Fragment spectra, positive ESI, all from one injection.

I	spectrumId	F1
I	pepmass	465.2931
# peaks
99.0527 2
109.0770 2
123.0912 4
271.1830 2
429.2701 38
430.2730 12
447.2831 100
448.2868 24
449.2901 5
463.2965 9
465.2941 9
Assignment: Ranked ion formulas (unconfirmed): C30H42O2P+, score 0.28; C20H41N4O8+, score 0.19. Neutral losses: H2O to 447.2831, 2 H2O to 429.2701. It comes off at 6.1 min.

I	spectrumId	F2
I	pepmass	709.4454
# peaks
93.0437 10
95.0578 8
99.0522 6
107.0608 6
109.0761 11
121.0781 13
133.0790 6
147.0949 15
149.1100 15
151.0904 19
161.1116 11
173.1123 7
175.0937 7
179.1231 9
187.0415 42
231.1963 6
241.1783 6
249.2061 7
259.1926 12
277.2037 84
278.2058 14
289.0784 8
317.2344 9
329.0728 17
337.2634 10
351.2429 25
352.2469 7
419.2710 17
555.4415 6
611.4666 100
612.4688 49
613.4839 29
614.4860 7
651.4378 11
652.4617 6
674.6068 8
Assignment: Neutral losses: H3PO4 to 611.4666. Low-mass fragments fit 109.0761 C6H9N2+, 107.0608 C6H7N2+. It comes off at 6.1 min.

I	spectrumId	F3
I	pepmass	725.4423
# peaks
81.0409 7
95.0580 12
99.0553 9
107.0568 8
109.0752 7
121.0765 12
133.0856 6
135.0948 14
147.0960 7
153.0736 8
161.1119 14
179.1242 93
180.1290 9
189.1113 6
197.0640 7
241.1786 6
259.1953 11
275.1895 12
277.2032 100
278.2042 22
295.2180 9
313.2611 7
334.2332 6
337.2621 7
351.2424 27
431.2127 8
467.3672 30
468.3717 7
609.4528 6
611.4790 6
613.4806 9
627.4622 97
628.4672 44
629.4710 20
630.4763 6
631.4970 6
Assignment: Neutral losses: H3PO4 to 627.4622. Low-mass fragments fit 121.0765 C7H9N2+, 109.0752 C6H9N2+, 99.0553 C4H7N2O+. It comes off at 6.1 min.

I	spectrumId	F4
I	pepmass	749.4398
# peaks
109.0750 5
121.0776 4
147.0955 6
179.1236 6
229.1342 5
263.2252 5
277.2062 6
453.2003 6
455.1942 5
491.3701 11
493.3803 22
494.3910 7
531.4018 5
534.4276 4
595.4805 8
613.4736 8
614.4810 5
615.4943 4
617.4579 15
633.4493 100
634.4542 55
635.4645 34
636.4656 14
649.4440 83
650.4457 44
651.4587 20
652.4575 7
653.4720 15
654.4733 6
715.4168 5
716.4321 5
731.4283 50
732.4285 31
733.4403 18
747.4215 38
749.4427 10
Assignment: Neutral losses: H2O to 731.4283, H3PO4 to 651.4587. It comes off at 6.1 min.

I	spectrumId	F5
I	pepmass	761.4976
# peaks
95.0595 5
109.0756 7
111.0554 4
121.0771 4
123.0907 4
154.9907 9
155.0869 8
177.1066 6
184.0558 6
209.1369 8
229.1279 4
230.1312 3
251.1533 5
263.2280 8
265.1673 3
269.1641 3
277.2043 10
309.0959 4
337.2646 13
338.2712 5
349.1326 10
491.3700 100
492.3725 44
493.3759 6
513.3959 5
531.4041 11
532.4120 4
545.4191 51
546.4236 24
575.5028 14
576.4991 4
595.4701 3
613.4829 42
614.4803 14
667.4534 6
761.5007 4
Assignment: Low-mass fragments fit 109.0756 C6H9N2+, 95.0595 C5H7N2+. It comes off at 6.1 min.

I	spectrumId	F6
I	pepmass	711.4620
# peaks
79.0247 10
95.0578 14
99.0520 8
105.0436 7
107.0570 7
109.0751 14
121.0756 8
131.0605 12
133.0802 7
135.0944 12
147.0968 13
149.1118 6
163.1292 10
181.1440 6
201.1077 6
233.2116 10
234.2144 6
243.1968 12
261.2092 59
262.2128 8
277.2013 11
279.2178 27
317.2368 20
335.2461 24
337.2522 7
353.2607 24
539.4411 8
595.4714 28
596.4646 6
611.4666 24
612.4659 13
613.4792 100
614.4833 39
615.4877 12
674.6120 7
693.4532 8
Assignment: Low-mass fragments fit 131.0605 C8H7N2+, 121.0756 C7H9N2+, 109.0751 C6H9N2+. It comes off at 6.2 min.

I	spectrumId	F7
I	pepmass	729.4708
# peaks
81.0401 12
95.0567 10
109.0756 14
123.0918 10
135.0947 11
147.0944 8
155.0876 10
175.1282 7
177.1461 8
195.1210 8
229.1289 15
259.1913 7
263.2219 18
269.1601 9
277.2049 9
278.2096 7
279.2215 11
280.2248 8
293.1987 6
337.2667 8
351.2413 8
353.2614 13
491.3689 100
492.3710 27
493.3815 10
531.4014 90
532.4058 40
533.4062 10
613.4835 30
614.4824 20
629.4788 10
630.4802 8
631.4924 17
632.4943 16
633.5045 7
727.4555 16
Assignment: Tentative composition C39H70O10P+. Another ion of the same compound would help confirm this. It comes off at 6.6 min.

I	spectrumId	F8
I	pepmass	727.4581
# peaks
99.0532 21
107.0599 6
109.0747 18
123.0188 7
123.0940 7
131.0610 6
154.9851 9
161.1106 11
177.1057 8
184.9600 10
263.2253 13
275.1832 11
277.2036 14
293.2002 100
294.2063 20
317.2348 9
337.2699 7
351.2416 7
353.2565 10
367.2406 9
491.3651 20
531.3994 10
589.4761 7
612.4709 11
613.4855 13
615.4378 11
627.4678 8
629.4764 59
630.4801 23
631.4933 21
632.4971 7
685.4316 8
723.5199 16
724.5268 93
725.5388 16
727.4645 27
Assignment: Low-mass fragments fit 123.0188 C5H3N2O2+, 107.0599 C6H7N2+. It comes off at 6.7 min.

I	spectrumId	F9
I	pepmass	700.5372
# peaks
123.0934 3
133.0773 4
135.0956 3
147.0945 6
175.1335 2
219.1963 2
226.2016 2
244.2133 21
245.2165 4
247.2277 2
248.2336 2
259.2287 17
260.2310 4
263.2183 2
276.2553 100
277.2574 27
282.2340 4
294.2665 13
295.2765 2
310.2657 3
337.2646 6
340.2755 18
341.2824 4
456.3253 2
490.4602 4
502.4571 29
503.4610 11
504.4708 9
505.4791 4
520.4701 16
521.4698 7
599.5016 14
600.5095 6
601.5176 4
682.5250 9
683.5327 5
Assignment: Tentative composition C39H74NO9+. It comes off at 6.7 min.

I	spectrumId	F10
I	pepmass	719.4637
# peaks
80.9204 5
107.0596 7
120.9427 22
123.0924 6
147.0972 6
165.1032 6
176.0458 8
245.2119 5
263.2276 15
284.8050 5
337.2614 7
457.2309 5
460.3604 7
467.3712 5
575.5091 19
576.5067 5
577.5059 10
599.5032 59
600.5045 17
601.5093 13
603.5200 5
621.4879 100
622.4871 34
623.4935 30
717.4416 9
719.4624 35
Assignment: Tentative composition C39H69NaO8P+. It comes off at 6.8 min.

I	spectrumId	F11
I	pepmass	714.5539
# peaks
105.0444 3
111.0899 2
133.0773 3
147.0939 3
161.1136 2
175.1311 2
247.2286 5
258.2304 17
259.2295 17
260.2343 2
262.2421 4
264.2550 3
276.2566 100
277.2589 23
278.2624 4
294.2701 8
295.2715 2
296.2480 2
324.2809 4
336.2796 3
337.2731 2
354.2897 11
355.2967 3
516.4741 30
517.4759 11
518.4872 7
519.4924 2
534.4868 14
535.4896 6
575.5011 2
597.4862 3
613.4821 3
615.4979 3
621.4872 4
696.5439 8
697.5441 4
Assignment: Tentative composition C40H76NO9+. Some main peaks are unassigned, so the spectrum may be mixed. It comes off at 6.9 min.

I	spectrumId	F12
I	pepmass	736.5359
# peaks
120.9417 1
261.2105 1
574.4842 1 <C36H64NO4+ (C4H11NaO5 lost)>
597.4843 2 <C37H66NaO4+ (C3H9NO5 lost)>
598.4902 1 <C37H67NaO4+•>
615.4992 1
619.4716 6
620.4702 2 <C33H66NO9+ (C7H9Na lost)>
635.4750 1
636.4680 1
637.4823 5
638.4872 2
717.4503 2
718.4529 1
733.5457 3
734.5501 2
736.5364 100 <precursor>
Assignment: A weak lead: HexCer 34:2;O3, C40H75NO9, [M+Na]+. Another ion of the same compound would help confirm this. It comes off at 6.9 min.

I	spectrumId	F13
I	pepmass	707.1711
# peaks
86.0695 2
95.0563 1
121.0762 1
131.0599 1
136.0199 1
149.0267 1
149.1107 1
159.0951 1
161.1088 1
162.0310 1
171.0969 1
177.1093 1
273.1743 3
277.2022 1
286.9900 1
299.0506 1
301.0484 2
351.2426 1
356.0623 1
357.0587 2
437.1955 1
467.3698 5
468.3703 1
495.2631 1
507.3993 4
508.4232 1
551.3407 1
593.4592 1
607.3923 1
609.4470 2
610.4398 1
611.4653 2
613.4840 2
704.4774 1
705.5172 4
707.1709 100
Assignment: Low-mass fragments fit 131.0599 C8H7N2+, 121.0762 C7H9N2+. It comes off at 6.9 min.

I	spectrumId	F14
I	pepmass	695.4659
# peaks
95.0584 5
98.9591 2
119.0602 2
121.0770 4
123.0924 3
133.0775 2
135.0952 3
147.0943 2
149.1109 4
154.9904 4
163.1294 2
173.0030 3
175.1274 3
189.1451 2
243.1965 3
245.2087 3
261.2075 5 <C14H29O4+>
262.2109 2
263.2205 3
317.2377 3
335.2488 2
337.2675 4
338.2694 2
523.4511 11
524.4536 3
541.4600 11 <C36H61O3+ (C3H7O5P lost)>
542.4686 7
575.5054 2
597.4008 2
597.4882 100 <C39H65O4+ (H3PO4 lost)>
598.4908 46
599.4975 16
600.4955 4
678.4629 2
693.4774 3
695.4694 19 <precursor>
Assignment: Tentative composition C39H68O8P+. It comes off at 7.0 min.

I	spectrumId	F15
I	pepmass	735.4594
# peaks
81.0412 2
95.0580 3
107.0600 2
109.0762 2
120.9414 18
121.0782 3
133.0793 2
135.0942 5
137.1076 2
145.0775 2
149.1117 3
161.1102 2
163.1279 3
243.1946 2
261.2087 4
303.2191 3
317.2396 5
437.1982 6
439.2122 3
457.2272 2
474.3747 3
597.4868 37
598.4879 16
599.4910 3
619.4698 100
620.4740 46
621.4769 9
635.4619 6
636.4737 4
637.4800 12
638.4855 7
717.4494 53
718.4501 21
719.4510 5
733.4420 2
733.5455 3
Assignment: Tentative composition C39H69NaO9P+. This scan alone may not settle the call. It comes off at 7.0 min.

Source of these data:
Sample origin: Clavulina cinerea
MS platform: impact HD
Study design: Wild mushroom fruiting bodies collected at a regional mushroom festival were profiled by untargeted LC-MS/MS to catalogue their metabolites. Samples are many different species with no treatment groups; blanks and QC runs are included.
Run details: setting: wild collected, mushroom festival, rural; extract: methanol; material: mushroom fruiting body tissue
Dataset: Mount Pisgah Mushrooms 2019 Samples
Keywords: Mushrooms, Mount Pisgah
